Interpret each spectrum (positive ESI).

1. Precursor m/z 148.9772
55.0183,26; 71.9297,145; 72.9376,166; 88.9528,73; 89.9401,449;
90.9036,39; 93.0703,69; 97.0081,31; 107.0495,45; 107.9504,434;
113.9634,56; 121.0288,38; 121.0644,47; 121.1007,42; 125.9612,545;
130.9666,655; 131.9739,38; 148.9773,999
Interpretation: Reads as inorganic or metal-containing ion. Confidence 0.80. Retention 150 s.

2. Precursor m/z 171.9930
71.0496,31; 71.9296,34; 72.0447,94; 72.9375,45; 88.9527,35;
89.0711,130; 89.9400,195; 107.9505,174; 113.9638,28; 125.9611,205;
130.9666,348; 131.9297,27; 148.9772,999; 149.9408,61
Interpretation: Reads as inorganic or metal-containing ion. Confidence 0.80. Retention 142 s.

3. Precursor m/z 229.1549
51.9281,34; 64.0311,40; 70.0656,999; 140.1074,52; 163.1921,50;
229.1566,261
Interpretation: Best ion formula, uncertain: C11H21N2O3+. Class: Carboxylic acids and derivatives. Confidence 0.68. Retention 153 s.
Fragment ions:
- 70.0656: C4H8N+
- 140.1074: C8H14NO+
- 229.1566: C11H21N2O3+ (precursor)
Possible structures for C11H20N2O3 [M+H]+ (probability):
- Pro-ile, CCC(C)C(NC(=O)C1CCCN1)C(=O)O, p=0.25
- not listed, p=0.75

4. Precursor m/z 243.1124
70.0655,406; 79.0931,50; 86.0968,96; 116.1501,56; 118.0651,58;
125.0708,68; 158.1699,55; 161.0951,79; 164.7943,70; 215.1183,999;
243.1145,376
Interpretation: Likely formula C14H14N2O2 ([M+H]+, ion C14H15N2O2+). Confidence 0.86. Retention 144 s.
Fragment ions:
- 70.0655: C4H8N+
- 118.0651: C8H8N+
- 125.0708: C6H9N2O+
- 215.1183: C13H15N2O+
- 243.1145: C14H15N2O2+ (precursor)
Possible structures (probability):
- O=C1NC(=Cc2ccccc2)C(=O)N2CCCC12 as [M+H]+, p=0.50
- O=C1NC(C(O)c2ccccc2)C(=O)N2CCCC12 as [M+H-H2O]+, p=0.07
- cyclo(tyrosyl-prolyl), O=C1NC(Cc2ccc(O)cc2)C(=O)N2CCCC12 as [M+H-H2O]+, p=0.06
- Penicillatide B, O=C1NC(O)(Cc2ccccc2)C(=O)N2CCCC12 as [M+H-H2O]+, p=0.04
- cyclo(-L-Phe-D-6-Hyp), O=C1C(Cc2ccccc2)N=C(O)C2(O)CCCN12 as [M+H-H2O]+, p=0.03
- not listed, p=0.30

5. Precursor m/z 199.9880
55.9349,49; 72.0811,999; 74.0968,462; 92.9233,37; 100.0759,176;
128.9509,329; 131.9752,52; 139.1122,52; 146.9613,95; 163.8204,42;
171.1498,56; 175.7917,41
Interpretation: Reads as inorganic or metal-containing ion. This scan alone may not settle the call. Confidence 0.78. Retention 152 s.

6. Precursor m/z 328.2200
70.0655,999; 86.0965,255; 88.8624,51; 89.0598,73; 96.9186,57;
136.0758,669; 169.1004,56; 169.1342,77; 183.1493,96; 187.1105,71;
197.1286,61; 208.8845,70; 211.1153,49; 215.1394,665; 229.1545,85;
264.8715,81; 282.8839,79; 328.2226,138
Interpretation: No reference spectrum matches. Formula: undetermined. Fragments with one fitting formula: 89.0598 C4H9O2+, 86.0965 C5H12N+, 70.0655 C4H8N+. Commonly read as 86.0965 (leucine or isoleucine immonium), 70.0655 (proline immonium), though other structures fit. Retention 142 s.

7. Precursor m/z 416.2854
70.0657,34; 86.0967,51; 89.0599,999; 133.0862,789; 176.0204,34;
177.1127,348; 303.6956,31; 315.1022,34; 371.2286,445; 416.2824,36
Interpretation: Likely formula C18H38O9 ([M+NH4]+, ion C18H42NO9+). Confidence 0.83. Retention 148 s.
Fragment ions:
- 89.0599: C4H9O2+
- 133.0862: C6H13O3+
- 177.1127: C8H17O4+
- 371.2286: C16H35O9+
- 416.2824: C18H42NO9+ (precursor)
Possible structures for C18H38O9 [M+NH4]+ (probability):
- 3,6,9,12,15,18,21,24-octaoxahexacosan-1-ol, CCOCCOCCOCCOCCOCCOCCOCCOCCO, p=0.41
- not listed, p=0.59

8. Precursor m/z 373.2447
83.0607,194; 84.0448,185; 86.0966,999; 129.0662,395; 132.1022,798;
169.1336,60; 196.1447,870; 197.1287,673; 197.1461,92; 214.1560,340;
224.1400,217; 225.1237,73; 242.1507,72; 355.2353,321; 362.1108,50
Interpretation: Tentatively Gln-Leu-Ile, CCC(C)C(NC(=O)C(CC(C)C)NC(=O)C(N)CCC(N)=O)C(=O)O or a related isomer (C17H32N4O5, [M+H]+). Confidence 0.52. Retention 152 s.
Fragment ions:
- 83.0607: C4H7N2+
- 84.0448: C4H6NO+
- 86.0966: C5H12N+
- 129.0662: C5H9N2O2+
- 132.1022: C6H14NO2+
- 169.1336: C9H17N2O+
- 196.1447: C10H18N3O+
- 197.1287: C10H17N2O2+
- 214.1560: C10H20N3O2+
- 224.1400: C11H18N3O2+
- 225.1237: C11H17N2O3+
- 242.1507: C11H20N3O3+
- 355.2353: C17H31N4O4+
Possible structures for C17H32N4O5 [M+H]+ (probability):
- Gln-Ile-Leu, CCC(C)C(NC(=O)C(N)CCC(N)=O)C(=O)NC(CC(C)C)C(=O)O, p=0.13
- Gln-Leu-Leu, CC(C)CC(NC(=O)C(CC(C)C)NC(=O)C(N)CCC(N)=O)C(=O)O, p=0.12
- Gln-Leu-Ile, CCC(C)C(NC(=O)C(CC(C)C)NC(=O)C(N)CCC(N)=O)C(=O)O, p=0.08
- Gln-Ile-Ile, CCC(C)C(NC(=O)C(NC(=O)C(N)CCC(N)=O)C(C)CC)C(=O)O, p=0.06
- not listed, p=0.61

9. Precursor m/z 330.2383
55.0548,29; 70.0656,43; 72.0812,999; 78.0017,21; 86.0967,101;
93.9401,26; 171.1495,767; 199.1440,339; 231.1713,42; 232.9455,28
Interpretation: Likely formula C16H31N3O4 ([M+H]+, ion C16H32N3O4+). Confidence 0.99. Retention 152 s.
Fragment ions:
- 70.0656: C4H8N+
- 72.0812: C4H10N+
- 86.0967: C5H12N+
- 171.1495: C9H19N2O+
- 199.1440: C10H19N2O2+
- 231.1713: C11H23N2O3+
Possible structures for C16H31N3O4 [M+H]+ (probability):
- Val-Val-Leu, CC(C)CC(NC(=O)C(NC(=O)C(N)C(C)C)C(C)C)C(=O)O, p=0.29
- Val-Val-Ile, CCC(C)C(NC(=O)C(NC(=O)C(N)C(C)C)C(C)C)C(=O)O, p=0.18
- not listed, p=0.53

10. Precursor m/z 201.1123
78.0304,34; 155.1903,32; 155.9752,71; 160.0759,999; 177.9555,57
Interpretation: Best ion formula, uncertain: C10H17O4+. This ion alone may not settle the call. Much of the strong signal is not assigned to this ion. Retention 149 s.

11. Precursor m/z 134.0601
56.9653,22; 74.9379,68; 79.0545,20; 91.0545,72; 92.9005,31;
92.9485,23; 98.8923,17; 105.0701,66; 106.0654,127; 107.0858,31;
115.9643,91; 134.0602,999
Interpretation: Best ion formula, uncertain: C8H8NO+. Retention 149 s.

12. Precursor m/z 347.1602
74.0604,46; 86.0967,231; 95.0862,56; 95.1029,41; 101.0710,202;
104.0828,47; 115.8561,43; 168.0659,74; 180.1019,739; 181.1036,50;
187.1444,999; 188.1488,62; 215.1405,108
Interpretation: Best ion formula, uncertain: C18H23N2O5+. This scan alone may not settle the call. Confidence 0.86. Retention 154 s.
Fragment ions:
- 74.0604: C3H8NO+
- 86.0967: C5H12N+
- 95.0862: C7H11+
- 101.0710: C4H9N2O+
- 168.0659: C8H10NO3+
- 180.1019: C10H14NO2+

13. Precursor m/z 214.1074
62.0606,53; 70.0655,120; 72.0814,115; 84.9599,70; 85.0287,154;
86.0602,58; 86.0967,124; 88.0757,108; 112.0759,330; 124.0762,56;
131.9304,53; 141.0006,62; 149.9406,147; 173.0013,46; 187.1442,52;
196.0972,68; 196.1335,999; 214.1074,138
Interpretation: The ion is C10H16NO4+. This scan alone may not settle the call. Retention 155 s.

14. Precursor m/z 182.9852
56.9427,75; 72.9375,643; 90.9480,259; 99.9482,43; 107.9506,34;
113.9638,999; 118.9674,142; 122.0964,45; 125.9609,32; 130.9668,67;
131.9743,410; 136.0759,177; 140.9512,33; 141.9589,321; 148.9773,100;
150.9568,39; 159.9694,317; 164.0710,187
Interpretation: Reads as inorganic or metal-containing ion. Confidence 0.80. Retention 155 s.

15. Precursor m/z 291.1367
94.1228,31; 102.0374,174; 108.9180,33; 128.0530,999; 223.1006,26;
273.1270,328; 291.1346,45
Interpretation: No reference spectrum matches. Formula candidates: C12H23N2O4S+ (score 0.79, explains 86%). If right, neutral C12H22N2O4S, [M+H]+. Under C12H23N2O4S+: fragment formulas: 273.1270 C12H21N2O3S+, 128.0530 C6H10NS+, 102.0374 C4H8NS+. Precursor loses H2O to 273.1270. Retention 144 s.

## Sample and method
Sample origin: Rattus norvegicus
MS platform: Q Exactive
Preparation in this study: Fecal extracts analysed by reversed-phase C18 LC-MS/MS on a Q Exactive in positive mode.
Treatment: control diet
Setting: normal light-dark cycle
Material: feces
Project: ONR Primary - Rat - fecal
Keywords: ONR, Stool, metabolomics, sleep, GNPS
